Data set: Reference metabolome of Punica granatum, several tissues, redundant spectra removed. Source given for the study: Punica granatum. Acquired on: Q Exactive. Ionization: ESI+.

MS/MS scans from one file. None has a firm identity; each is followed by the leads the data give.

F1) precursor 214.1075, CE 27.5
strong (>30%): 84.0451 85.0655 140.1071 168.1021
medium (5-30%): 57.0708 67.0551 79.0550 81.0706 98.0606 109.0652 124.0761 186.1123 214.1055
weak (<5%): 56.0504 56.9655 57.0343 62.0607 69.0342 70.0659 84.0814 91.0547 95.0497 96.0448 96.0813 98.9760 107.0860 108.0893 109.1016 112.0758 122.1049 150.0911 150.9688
Ion C10H16NO4+, likely [M+H]+ of C10H15NO4; structure open.
Fragment ions: 214.1055 precursor | 186.1123 C9H16NO3+ | 168.1021 C9H14NO2+ | 140.1071 C8H14NO+ | 124.0761 C7H10NO+ | 109.0652 C7H9O+ | 98.0606 C5H8NO+ | 95.0497 C6H7O+ | 85.0655 C5H9O+ | 84.0451 C4H6NO+ | 81.0706 C6H9+ | 79.0550 C6H7+ | 67.0551 C5H7+ | 57.0708 C4H9+ | 56.0504 C3H6N+

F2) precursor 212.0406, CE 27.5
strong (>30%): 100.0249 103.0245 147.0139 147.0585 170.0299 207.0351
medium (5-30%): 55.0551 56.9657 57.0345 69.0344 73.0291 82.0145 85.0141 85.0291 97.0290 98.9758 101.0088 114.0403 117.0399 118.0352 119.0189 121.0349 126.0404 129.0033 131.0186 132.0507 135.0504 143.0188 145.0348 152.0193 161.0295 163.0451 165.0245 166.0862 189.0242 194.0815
Neutral losses: C2H2O to 170.0299, C2H4O2 to 152.0193, C3H2O3 to 126.0404.

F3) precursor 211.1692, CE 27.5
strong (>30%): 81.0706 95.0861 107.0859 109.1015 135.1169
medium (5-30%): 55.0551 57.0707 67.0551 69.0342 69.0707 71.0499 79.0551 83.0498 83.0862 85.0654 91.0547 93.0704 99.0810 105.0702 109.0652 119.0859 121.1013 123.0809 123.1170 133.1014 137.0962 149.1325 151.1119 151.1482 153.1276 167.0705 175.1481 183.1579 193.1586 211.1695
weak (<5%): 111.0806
Ion C13H23O2+, likely [M+H]+ of C13H22O2; structure open.
Fragment ions: 211.1695 precursor | 193.1586 C13H21O+ | 175.1481 C13H19+ | 153.1276 C10H17O+ | 151.1482 C11H19+ | 151.1119 C10H15O+ | 149.1325 C11H17+ | 137.0962 C9H13O+ | 135.1169 C10H15+ | 133.1014 C10H13+ | 123.1170 C9H15+ | 123.0809 C8H11O+ | 121.1013 C9H13+ | 111.0806 C7H11O+ | 109.1015 C8H13+ | 109.0652 C7H9O+ | 107.0859 C8H11+ | 105.0702 C8H9+ | 99.0810 C6H11O+ | 95.0861 C7H11+ | 93.0704 C7H9+ | 91.0547 C7H7+ | 85.0654 C5H9O+ | 83.0862 C6H11+ | 83.0498 C5H7O+ | 81.0706 C6H9+ | 79.0551 C6H7+ | 71.0499 C4H7O+ | 69.0707 C5H9+ | 69.0342 C4H5O+ | 67.0551 C5H7+ | 57.0707 C4H9+ | 55.0551 C4H7+

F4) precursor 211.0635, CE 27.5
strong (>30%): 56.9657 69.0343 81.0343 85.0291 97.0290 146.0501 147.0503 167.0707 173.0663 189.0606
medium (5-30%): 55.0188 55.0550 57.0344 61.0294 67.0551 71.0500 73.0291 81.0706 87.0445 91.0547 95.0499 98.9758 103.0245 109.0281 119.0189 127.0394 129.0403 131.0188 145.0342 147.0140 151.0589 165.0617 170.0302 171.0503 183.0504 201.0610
By mass alone: 91.0547 C7H7+, 87.0445 C4H7O2+.

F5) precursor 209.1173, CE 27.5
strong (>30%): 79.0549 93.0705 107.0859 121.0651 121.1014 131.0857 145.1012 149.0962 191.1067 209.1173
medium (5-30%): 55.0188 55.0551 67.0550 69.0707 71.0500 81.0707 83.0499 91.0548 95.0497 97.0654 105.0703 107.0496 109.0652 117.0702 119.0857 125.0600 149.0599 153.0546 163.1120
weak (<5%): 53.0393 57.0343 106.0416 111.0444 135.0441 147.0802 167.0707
Tentatively 12-hydroxyjasmonic acid, O=C(O)CC1CCC(=O)C1CC=CCCO or a related isomer (C12H18O4, [M+H-H2O]+).
Fragment ions: 209.1173 precursor | 191.1067 C12H15O2+ | 167.0707 C9H11O3+ | 163.1120 C11H15O+ | 153.0546 C8H9O3+ | 149.0962 C10H13O+ | 149.0599 C9H9O2+ | 147.0802 C10H11O+ | 145.1012 C11H13+ | 131.0857 C10H11+ | 125.0600 C7H9O2+ | 121.1014 C9H13+ | 121.0651 C8H9O+ | 119.0857 C9H11+ | 117.0702 C9H9+ | 111.0444 C6H7O2+ | 109.0652 C7H9O+ | 107.0859 C8H11+ | 107.0496 C7H7O+ | 105.0703 C8H9+ | 97.0654 C6H9O+ | 95.0497 C6H7O+ | 93.0705 C7H9+ | 91.0548 C7H7+ | 83.0499 C5H7O+ | 81.0707 C6H9+ | 79.0549 C6H7+ | 71.0500 C4H7O+ | 69.0707 C5H9+ | 67.0550 C5H7+ | 55.0551 C4H7+ | 55.0188 C3H3O+ | 53.0393 C4H5+
Structure candidates for C12H18O4 [M+H-H2O]+, most likely first: 12-hydroxyjasmonic acid, O=C(O)CC1CCC(=O)C1CC=CCCO 0.23 | 4'-hydroxyjasmonic acid, CC(O)C=CCC1C(=O)CCC1CC(=O)O 0.06 | other 0.71

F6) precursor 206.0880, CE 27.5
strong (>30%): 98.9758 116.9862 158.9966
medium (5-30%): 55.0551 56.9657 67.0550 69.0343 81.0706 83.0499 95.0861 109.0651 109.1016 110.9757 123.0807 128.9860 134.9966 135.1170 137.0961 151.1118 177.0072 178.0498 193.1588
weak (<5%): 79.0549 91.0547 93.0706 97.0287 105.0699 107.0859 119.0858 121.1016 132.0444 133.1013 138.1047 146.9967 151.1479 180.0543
Unassigned.

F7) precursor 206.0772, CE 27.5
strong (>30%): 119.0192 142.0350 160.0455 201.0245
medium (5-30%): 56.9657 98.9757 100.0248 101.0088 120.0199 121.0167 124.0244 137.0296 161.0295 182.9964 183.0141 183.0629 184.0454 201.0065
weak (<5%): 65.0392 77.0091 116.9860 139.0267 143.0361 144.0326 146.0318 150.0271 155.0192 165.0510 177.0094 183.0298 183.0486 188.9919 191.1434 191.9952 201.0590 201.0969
Likely magnesium adduct ion: MgC8H12N3O2+.

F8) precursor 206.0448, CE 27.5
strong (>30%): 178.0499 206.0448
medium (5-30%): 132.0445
[M+H]+ of C10H7NO4; best candidate, uncertain: xanthurenic acid, O=C(O)c1cc(O)c2cccc(O)c2n1.
Fragment ions: 206.0448 precursor | 178.0499 C9H8NO3+ | 132.0445 C8H6NO+
Structure candidates for C10H7NO4 [M+H]+, most likely first: xanthurenic acid, O=C(O)c1cc(O)c2cccc(O)c2n1 0.67 | other 0.33

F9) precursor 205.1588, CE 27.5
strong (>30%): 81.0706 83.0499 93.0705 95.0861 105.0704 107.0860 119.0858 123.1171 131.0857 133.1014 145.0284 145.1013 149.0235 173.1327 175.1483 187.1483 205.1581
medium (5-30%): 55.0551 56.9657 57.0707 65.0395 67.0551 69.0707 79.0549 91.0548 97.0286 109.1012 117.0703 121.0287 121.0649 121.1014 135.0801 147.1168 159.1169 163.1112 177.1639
The ion is C14H21O+.
Fragment ions: 205.1581 precursor | 187.1483 C14H19+ | 177.1639 C13H21+ | 175.1483 C13H19+ | 173.1327 C13H17+ | 163.1112 C11H15O+ | 159.1169 C12H15+ | 147.1168 C11H15+ | 145.1013 C11H13+ | 135.0801 C9H11O+ | 133.1014 C10H13+ | 131.0857 C10H11+ | 123.1171 C9H15+ | 121.1014 C9H13+ | 121.0649 C8H9O+ | 119.0858 C9H11+ | 117.0703 C9H9+ | 109.1012 C8H13+ | 107.0860 C8H11+ | 105.0704 C8H9+ | 95.0861 C7H11+ | 93.0705 C7H9+ | 91.0548 C7H7+ | 83.0499 C5H7O+ | 81.0706 C6H9+ | 79.0549 C6H7+ | 69.0707 C5H9+ | 67.0551 C5H7+ | 65.0395 C5H5+ | 57.0707 C4H9+ | 55.0551 C4H7+

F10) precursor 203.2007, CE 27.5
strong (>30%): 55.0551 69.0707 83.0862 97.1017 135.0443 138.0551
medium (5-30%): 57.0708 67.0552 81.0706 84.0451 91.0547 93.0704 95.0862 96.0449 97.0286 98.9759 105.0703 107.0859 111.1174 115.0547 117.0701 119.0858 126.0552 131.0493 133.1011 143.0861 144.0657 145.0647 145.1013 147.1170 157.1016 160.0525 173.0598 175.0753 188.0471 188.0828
Best ion formula, uncertain: C12H27O2+.

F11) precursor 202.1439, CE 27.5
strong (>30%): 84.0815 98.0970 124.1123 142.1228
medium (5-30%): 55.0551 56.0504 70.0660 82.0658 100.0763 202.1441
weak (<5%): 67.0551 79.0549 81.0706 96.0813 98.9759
Ion C10H20NO3+, likely [M+H]+ of C10H19NO3; structure open.
Fragment ions: 202.1441 precursor | 142.1228 C8H16NO+ | 124.1123 C8H14N+ | 100.0763 C5H10NO+ | 98.0970 C6H12N+ | 96.0813 C6H10N+ | 84.0815 C5H10N+ | 82.0658 C5H8N+ | 81.0706 C6H9+ | 70.0660 C4H8N+ | 56.0504 C3H6N+ | 55.0551 C4H7+

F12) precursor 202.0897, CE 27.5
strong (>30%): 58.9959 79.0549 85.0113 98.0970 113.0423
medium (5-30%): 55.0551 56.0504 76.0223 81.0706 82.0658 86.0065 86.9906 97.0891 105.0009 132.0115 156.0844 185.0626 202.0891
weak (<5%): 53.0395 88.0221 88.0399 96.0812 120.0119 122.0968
Ion C9H16NO2S+, likely [M+H]+ of C9H15NO2S; structure open. Likely class: Carboxylic acids and derivatives.
Fragment ions: 202.0891 precursor | 185.0626 C9H13O2S+ | 156.0844 C8H14NS+ | 132.0115 C4H6NO2S+ | 113.0423 C6H9S+ | 105.0009 C3H5O2S+ | 98.0970 C6H12N+ | 88.0221 C3H6NS+ | 86.9906 C3H3OS+ | 86.0065 C3H4NS+ | 85.0113 C4H5S+ | 82.0658 C5H8N+ | 81.0706 C6H9+ | 79.0549 C6H7+ | 76.0223 C2H6NS+ | 58.9959 C2H3S+ | 56.0504 C3H6N+ | 55.0551 C4H7+
Structure candidates for C9H15NO2S [M+H]+, most likely first: C=CCCCC1NC(C(=O)O)CS1 (in silico) 0.14 | other 0.86

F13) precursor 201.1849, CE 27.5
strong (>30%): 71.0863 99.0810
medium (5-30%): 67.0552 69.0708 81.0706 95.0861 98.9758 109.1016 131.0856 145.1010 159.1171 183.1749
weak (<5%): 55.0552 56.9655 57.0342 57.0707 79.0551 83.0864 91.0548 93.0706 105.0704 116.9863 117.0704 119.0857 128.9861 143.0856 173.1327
Ion C12H25O2+, likely [M+H]+ of C12H24O2; structure open.
Fragment ions: 183.1749 C12H23O+ | 109.1016 C8H13+ | 99.0810 C6H11O+ | 95.0861 C7H11+ | 83.0864 C6H11+ | 81.0706 C6H9+ | 71.0863 C5H11+ | 69.0708 C5H9+ | 67.0552 C5H7+ | 55.0552 C4H7+

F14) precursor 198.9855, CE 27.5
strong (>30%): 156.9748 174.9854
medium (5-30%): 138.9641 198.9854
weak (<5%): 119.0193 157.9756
Reads as inorganic or metal-containing ion.

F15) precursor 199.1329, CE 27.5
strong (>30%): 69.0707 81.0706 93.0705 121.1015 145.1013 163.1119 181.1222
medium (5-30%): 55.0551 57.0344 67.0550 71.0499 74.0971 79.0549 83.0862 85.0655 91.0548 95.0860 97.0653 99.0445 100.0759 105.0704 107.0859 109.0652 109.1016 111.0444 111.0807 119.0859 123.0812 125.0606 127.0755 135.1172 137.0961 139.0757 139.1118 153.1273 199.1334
Ion C11H19O3+, likely [M+H]+ of C11H18O3; structure open.
Fragment ions: 199.1334 precursor | 181.1222 C11H17O2+ | 163.1119 C11H15O+ | 153.1273 C10H17O+ | 145.1013 C11H13+ | 139.1118 C9H15O+ | 139.0757 C8H11O2+ | 137.0961 C9H13O+ | 135.1172 C10H15+ | 127.0755 C7H11O2+ | 125.0606 C7H9O2+ | 123.0812 C8H11O+ | 121.1015 C9H13+ | 119.0859 C9H11+ | 111.0807 C7H11O+ | 111.0444 C6H7O2+ | 109.1016 C8H13+ | 109.0652 C7H9O+ | 107.0859 C8H11+ | 105.0704 C8H9+ | 99.0445 C5H7O2+ | 97.0653 C6H9O+ | 95.0860 C7H11+ | 93.0705 C7H9+ | 91.0548 C7H7+ | 85.0655 C5H9O+ | 83.0862 C6H11+ | 81.0706 C6H9+ | 79.0549 C6H7+ | 71.0499 C4H7O+ | 69.0707 C5H9+ | 67.0550 C5H7+ | 57.0344 C3H5O+ | 55.0551 C4H7+

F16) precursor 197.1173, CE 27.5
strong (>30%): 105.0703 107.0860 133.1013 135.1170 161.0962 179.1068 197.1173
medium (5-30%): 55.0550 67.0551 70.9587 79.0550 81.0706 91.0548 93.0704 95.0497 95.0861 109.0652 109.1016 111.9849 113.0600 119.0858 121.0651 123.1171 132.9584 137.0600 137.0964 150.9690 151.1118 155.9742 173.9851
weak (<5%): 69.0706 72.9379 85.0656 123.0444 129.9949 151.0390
[M+H]+ of C11H16O3, probably Loliolide, CC1(C)CC(O)CC2(C)OC(=O)C=C12. Likely class: Benzofurans.
Fragment ions: 197.1173 precursor | 179.1068 C11H15O2+ | 161.0962 C11H13O+ | 151.1118 C10H15O+ | 137.0964 C9H13O+ | 137.0600 C8H9O2+ | 135.1170 C10H15+ | 133.1013 C10H13+ | 123.1171 C9H15+ | 123.0444 C7H7O2+ | 121.0651 C8H9O+ | 119.0858 C9H11+ | 113.0600 C6H9O2+ | 109.1016 C8H13+ | 109.0652 C7H9O+ | 107.0860 C8H11+ | 105.0703 C8H9+ | 95.0861 C7H11+ | 95.0497 C6H7O+ | 93.0704 C7H9+ | 91.0548 C7H7+ | 85.0656 C5H9O+ | 81.0706 C6H9+ | 79.0550 C6H7+ | 67.0551 C5H7+ | 55.0550 C4H7+
Structure candidates for C11H16O3 [M+H]+, most likely first: Loliolide, CC1(C)CC(O)CC2(C)OC(=O)C=C12 0.82 | other 0.18
